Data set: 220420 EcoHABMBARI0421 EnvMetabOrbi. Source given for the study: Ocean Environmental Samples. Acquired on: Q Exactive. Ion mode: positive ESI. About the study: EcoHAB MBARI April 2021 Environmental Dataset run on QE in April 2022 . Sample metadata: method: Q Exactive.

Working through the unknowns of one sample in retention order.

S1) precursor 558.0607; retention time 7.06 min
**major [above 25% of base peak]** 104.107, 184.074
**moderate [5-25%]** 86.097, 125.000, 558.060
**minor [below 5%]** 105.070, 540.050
Fragments with one fitting formula: 104.107 C5H14NO+, 86.097 C5H12N+. Often a marker: 104.107 (choline); isomers are possible. Tentative formulas, best first: C16H21N3O17P+ (score 0.08, explains 100%). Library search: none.

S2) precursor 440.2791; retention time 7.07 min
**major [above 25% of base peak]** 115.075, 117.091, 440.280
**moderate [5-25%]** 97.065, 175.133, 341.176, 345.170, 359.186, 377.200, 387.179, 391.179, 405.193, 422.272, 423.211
Tentative composition C27H38NO4+.
Peak assignments: m/z 440.280 C27H38NO4+ precursor; m/z 341.176 C21H25O4+ (loss of C6H13N); m/z 175.133 C9H19O3+; m/z 117.091 C6H13O2+; m/z 115.075 C6H11O2+; m/z 97.065 C6H9O+

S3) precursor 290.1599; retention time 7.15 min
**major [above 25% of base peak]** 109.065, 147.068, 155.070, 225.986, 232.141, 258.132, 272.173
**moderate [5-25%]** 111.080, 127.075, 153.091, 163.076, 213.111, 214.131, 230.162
Ion formula C13H24NO6+; adduct and structure open. This scan alone may not settle the call.

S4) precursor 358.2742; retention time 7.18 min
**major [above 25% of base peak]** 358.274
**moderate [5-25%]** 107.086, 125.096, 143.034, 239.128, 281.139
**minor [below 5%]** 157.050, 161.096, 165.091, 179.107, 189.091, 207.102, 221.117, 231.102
Fragments with one fitting formula: 165.091 C10H13O2+, 157.050 C7H9O4+, 143.034 C6H7O4+, 125.096 C8H13O+, 107.086 C8H11+. No formula scored well. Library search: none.

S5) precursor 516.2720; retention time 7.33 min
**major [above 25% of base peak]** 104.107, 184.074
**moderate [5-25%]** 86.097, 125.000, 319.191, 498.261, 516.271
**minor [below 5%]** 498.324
Tentatively the lipid LPC 17:5;O (C25H42NO8P, [M+H]+).
Peak assignments: m/z 516.271 C25H43NO8P+ precursor; m/z 498.261 C25H41NO7P+ (loss of H2O); m/z 319.191 C19H27O4+; m/z 184.074 C5H15NO4P+; m/z 125.000 C2H6O4P+; m/z 104.107 C5H14NO+; m/z 86.097 C5H12N+

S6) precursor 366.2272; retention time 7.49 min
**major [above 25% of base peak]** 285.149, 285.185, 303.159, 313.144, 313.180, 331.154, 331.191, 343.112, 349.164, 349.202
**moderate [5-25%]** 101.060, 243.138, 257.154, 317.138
C20H32NO5+; most likely C20H28O5 as [M+NH4]+. No structure assigned.
Peak assignments: m/z 349.202 C20H29O5+ (loss of NH3); m/z 331.191 C20H27O4+ (loss of H2O + NH3); m/z 313.180 C20H25O3+ (loss of 2 H2O + NH3); m/z 303.159 C18H23O4+ (loss of C2H9NO); m/z 285.185 C19H25O2+ (loss of CH7NO3); m/z 285.149 C18H21O3+ (loss of C2H11NO2); m/z 257.154 C17H21O2+; m/z 101.060 C5H9O2+

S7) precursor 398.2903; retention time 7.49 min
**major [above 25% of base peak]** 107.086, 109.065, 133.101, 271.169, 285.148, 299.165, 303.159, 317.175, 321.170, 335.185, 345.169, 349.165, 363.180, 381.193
C22H40NO5+; most likely C22H36O5 as [M+NH4]+. No structure assigned. Much of the strong signal is not assigned to this ion.

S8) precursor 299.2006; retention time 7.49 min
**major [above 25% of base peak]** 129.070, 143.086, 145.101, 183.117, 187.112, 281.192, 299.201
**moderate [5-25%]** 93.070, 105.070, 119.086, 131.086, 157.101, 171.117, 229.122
Ion formula C20H27O2+; adduct and structure open.
Peak assignments: m/z 299.201 C20H27O2+ precursor; m/z 229.122 C15H17O2+ (loss of C5H10); m/z 187.112 C13H15O+; m/z 183.117 C14H15+; m/z 171.117 C13H15+; m/z 157.101 C12H13+; m/z 145.101 C11H13+; m/z 143.086 C11H11+; m/z 131.086 C10H11+; m/z 129.070 C10H9+; m/z 119.086 C9H11+; m/z 105.070 C8H9+; m/z 93.070 C7H9+
